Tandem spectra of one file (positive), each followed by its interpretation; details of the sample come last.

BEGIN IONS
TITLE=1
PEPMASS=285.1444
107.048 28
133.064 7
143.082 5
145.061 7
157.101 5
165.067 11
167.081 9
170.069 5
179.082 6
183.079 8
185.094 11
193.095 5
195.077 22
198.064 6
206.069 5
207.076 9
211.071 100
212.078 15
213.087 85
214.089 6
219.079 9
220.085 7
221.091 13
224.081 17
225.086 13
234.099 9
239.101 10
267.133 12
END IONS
Candidate ion formulas, none certain: C13H21N2O5+ (score 0.85, explains 92%). Top candidate: [M+H]+ of C13H20N2O5. Assuming C13H21N2O5+: peaks explained: 267.133 C13H19N2O4+, 239.101 C11H15N2O4+, 225.086 C10H13N2O4+, 221.091 C11H13N2O3+, 219.079 C11H11N2O3+, 213.087 C9H13N2O4+, 211.071 C9H11N2O4+, 207.076 C10H11N2O3+, 195.077 C9H11N2O3+, 179.082 C9H11N2O2+, 167.081 C8H11N2O2+, 165.067 C8H9N2O2+, 157.101 C12H13+, 145.061 C5H9N2O3+, 143.082 C6H11N2O2+, 133.064 C9H9O+, 107.048 C7H7O+. Mass differences fit H2O to 267.133, C2H6O to 239.101. Retention 4.2 min.

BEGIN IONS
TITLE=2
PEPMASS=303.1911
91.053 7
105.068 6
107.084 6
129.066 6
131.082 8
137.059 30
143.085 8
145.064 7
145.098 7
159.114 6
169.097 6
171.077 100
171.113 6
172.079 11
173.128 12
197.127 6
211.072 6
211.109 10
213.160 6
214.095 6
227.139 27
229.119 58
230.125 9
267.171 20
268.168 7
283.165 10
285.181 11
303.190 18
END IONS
Candidate ion formulas, none certain: C14H27N2O5+ (score 0.88, explains 85%). Top candidate: [M+H]+ of C14H26N2O5. Assuming C14H27N2O5+: fragments: 285.181 C14H25N2O4+, 267.171 C14H23N2O3+, 229.119 C10H17N2O4+, 227.139 C11H19N2O3+, 213.160 C11H21N2O2+, 197.127 C10H17N2O2+, 173.128 C8H17N2O2+, 171.113 C8H15N2O2+, 171.077 C7H11N2O3+, 169.097 C8H13N2O2+, 159.114 C7H15N2O2+, 145.098 C6H13N2O2+, 145.064 C10H9O+, 143.085 C11H11+, 137.059 C8H9O2+, 131.082 C5H11N2O2+, 129.066 C5H9N2O2+, 107.084 C8H11+, 91.053 C7H7+. Mass differences fit H2O to 285.181, 2 H2O to 267.171. Retention 4.6 min.

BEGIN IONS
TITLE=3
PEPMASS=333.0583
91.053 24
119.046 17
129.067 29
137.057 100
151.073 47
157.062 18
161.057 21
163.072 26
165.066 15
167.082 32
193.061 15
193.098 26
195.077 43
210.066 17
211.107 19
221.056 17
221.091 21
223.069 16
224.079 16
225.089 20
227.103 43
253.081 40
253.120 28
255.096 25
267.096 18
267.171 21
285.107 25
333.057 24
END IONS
Candidate ion formulas, none certain: C12H17N2O5S2+ (score 0.10, explains 87%). Retention 4.0 min.

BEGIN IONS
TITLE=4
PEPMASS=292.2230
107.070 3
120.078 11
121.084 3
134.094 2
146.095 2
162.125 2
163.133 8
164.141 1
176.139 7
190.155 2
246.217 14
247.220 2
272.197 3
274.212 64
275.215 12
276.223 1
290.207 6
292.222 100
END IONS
Candidate ion formulas, none certain: C13H30N3O4+ (score 0.79, explains 81%). Top candidate: [M+H]+ of C13H29N3O4. Assuming C13H30N3O4+: fragment formulas: 274.212 C13H28N3O3+, 246.217 C12H28N3O2+, 176.139 C7H18N3O2+, 163.133 C8H19O3+, 107.070 C4H11O3+. Mass differences fit H2O to 274.212, CH2O2 to 246.217. Retention 4.4 min.

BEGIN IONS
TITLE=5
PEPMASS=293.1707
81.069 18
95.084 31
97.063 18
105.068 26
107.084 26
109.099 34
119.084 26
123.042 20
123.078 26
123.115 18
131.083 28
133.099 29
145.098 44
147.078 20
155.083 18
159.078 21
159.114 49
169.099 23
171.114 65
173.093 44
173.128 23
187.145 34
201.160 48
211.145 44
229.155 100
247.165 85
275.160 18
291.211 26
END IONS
Mass differences fit H2O to 275.160, CH2O2 to 247.165, CH2O2 + H2O to 229.155. Retention 4.4 min.

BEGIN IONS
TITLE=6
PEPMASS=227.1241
67.055 10 C5H7+ (loss of C5H13NaO4)
77.037 14
79.053 48
81.069 34
91.053 36
93.068 94
94.073 14
95.047 18 C4H8NaO+ (loss of C6H12O3)
95.084 91
97.063 16 C4H10NaO+ (loss of C6H10O3)
105.068 38
107.047 28 C5H8NaO+ (loss of C5H12O3)
107.084 74
109.065 14 C7H9O+ (loss of C3H11NaO3)
109.098 32
111.041 10 C4H8NaO2+ (loss of C6H12O2)
117.068 60
119.085 15
121.062 25 C6H10NaO+ (loss of C4H10O3)
121.098 31
130.075 17
133.098 9
135.077 13 C7H12NaO+ (loss of C3H8O3)
135.114 92
143.085 11
145.099 100
155.083 9
163.108 88 C9H16NaO+ (loss of CH2O2 + H2O)
END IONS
Tentative composition C10H20NaO4+. The call may need more than this one scan. Retention 4.3 min.

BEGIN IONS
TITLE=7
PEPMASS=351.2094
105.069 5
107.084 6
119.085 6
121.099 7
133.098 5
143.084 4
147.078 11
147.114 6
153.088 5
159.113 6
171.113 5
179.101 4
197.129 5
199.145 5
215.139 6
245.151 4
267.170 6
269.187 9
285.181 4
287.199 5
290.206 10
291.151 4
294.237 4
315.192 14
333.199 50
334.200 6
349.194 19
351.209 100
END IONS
Candidate ion formulas, none certain: C15H31N2O7+ (score 0.25, explains 87%). Mass differences fit H2O to 333.199. Retention 4.4 min.

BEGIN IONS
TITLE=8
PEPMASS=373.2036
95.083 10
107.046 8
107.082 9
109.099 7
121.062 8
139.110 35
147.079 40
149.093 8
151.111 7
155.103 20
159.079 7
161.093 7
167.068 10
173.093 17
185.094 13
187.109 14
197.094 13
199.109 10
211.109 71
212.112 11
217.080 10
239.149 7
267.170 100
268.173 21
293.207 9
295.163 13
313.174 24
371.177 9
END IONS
Tentative composition C22H29O5+. The call may need more than this one scan. Some main peaks are unassigned, so the spectrum may be mixed. Retention 4.4 min.

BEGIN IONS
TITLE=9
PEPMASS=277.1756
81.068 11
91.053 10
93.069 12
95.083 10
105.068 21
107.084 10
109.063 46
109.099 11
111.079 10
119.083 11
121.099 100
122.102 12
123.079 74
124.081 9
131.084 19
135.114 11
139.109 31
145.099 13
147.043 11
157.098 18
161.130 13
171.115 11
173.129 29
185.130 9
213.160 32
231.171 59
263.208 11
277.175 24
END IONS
Mass differences fit CH2O2 to 231.171, CH2O2 + H2O to 213.160. Retention 4.2 min.

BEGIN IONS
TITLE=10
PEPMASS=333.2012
105.067 18
107.084 21
119.083 24
121.099 33
123.079 22
133.099 26
135.080 15
145.099 25
147.078 81 C8H12NaO+ (loss of C10H18O3)
147.115 27
149.093 16 C8H14NaO+ (loss of C10H16O3)
157.097 16
159.113 34
161.091 21
165.087 18 C8H14NaO2+ (loss of C10H16O2)
169.098 15
173.130 16
175.108 25 C10H16NaO+ (loss of C8H14O3)
183.113 17
197.127 20
209.129 18
215.139 16 C13H20NaO+ (loss of C5H10O3)
251.175 22
261.145 100 C14H22NaO3+ (loss of C4H8O)
269.184 31
314.171 57
315.189 81
331.235 28
END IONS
Tentative composition C18H30NaO4+. This ion alone may not settle the call. Retention 4.2 min.

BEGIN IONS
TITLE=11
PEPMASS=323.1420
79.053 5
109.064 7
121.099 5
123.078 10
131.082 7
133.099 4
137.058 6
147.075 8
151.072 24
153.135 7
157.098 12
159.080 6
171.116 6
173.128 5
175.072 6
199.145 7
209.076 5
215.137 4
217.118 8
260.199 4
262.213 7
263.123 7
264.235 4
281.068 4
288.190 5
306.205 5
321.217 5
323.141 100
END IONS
Tentative composition C19H19N2O3+. This scan alone may not settle the call. Retention 4.1 min.

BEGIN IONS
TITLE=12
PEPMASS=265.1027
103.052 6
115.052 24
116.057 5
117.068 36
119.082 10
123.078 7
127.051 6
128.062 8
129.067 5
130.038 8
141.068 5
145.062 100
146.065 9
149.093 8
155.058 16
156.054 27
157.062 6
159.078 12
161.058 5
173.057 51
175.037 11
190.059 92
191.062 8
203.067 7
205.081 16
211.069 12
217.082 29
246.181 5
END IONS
Mass differences fit 3 H2O to 211.069, C2H4O2 to 205.081. Retention 4.3 min.

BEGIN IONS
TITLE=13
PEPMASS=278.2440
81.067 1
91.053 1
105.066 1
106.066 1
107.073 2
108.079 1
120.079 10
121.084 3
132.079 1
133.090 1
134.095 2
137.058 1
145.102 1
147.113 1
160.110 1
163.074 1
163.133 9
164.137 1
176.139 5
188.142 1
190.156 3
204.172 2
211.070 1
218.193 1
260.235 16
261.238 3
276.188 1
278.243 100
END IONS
Candidate ion formulas, none certain: C13H32N3O3+ (score 0.75, explains 81%). Top candidate: [M+H]+ of C13H31N3O3. Assuming C13H32N3O3+: fragment formulas: 260.235 C13H30N3O2+, 176.139 C7H18N3O2+, 163.133 C8H19O3+, 147.113 C6H15N2O2+, 145.102 C11H13+, 134.095 C9H12N+, 120.079 C8H10N+, 108.079 C7H10N+, 106.066 C7H8N+, 105.066 C3H9N2O2+, 91.053 C7H7+. Mass differences fit H2O to 260.235. Retention 4.4 min.

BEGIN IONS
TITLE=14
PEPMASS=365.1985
95.085 3
119.083 4
145.096 3
147.113 3
162.125 9
163.131 3
167.067 4
173.096 3
175.074 3
187.109 3
215.140 3
218.186 4
228.174 6
229.155 4
239.136 3
246.181 54
247.183 7
257.150 4
272.162 4
275.207 8
290.171 100
291.174 13
292.177 3
321.212 22
322.219 3
347.187 6 C20H27O5+ (loss of H2O)
363.174 7
363.211 5
END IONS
Tentative composition C20H29O6+. This scan alone may not settle the call. Retention 4.4 min.

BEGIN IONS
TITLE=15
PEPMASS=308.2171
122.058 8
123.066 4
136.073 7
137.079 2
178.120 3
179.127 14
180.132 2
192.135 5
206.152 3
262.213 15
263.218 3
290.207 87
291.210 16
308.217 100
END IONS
Mass differences fit H2O to 290.207, CH2O2 to 262.213. Retention 4.3 min.

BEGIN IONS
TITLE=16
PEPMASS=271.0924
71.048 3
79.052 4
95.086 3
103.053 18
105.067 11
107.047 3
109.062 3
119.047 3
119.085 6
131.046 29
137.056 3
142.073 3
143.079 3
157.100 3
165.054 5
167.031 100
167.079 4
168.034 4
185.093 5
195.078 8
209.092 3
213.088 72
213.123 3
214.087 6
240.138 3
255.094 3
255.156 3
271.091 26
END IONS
Candidate ion formulas, none certain: C11H15N2O6+ (score 0.56, explains 75%). Top candidate: [M+H]+ of C11H14N2O6. Assuming C11H15N2O6+: fragment formulas: 213.088 C9H13N2O4+, 195.078 C9H11N2O3+, 185.093 C8H13N2O3+, 167.031 C3H7N2O6+, 165.054 C9H9O3+, 131.046 C4H7N2O3+, 119.085 C9H11+, 105.067 C3H9N2O2+, 103.053 C8H7+. Retention 4.5 min.

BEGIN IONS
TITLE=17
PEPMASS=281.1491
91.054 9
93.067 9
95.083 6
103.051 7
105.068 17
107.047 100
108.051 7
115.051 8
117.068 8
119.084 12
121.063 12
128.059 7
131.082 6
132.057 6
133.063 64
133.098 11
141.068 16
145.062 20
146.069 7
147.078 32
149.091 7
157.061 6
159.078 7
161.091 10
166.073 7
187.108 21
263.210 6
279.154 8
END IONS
By mass alone: 161.091 C6H13N2O3+, 149.091 C5H13N2O3+. Retention 4.1 min.

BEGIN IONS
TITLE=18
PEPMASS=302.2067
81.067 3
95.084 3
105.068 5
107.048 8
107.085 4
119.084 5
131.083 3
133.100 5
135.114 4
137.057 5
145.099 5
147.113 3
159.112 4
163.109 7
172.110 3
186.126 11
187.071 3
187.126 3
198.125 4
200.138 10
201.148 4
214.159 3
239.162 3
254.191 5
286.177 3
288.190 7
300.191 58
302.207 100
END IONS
Candidate ion formulas, none certain: C14H28N3O4+ (score 0.70, explains 88%). Top candidate: [M+H]+ of C14H27N3O4. Assuming C14H28N3O4+: peaks explained: 288.190 C13H26N3O4+, 286.177 C13H24N3O4+, 201.148 C11H21O3+, 200.138 C9H18N3O2+, 198.125 C9H16N3O2+, 187.071 C7H11N2O4+, 186.126 C13H16N+, 172.110 C12H14N+, 163.109 C6H15N2O3+, 159.112 C7H15N2O2+, 147.113 C6H15N2O2+, 145.099 C6H13N2O2+, 137.057 C3H9N2O4+, 135.114 C5H15N2O2+, 133.100 C10H13+, 131.083 C5H11N2O2+, 107.085 C8H11+, 105.068 C3H9N2O2+, 95.084 C7H11+. Retention 4.1 min.

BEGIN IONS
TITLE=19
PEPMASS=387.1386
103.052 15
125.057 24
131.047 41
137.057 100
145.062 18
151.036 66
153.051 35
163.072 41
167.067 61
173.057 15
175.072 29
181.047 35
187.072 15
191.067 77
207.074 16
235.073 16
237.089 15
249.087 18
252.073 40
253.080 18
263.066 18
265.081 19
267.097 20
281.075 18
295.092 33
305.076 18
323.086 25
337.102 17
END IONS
Candidate ion formulas, none certain: C16H23N2O9+ (score 0.23, explains 100%). Mass differences fit C6H12O6 to 207.074. Retention 4.5 min.

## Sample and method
Sample origin: Mus musculus
MS platform: maXis
Preparation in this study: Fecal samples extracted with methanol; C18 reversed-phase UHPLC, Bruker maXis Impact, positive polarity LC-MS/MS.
Material: feces
Method: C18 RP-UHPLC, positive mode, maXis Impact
Extract: methanol
Study: SEED Mouse Fecal
Tags: mouse, fecal, SEED
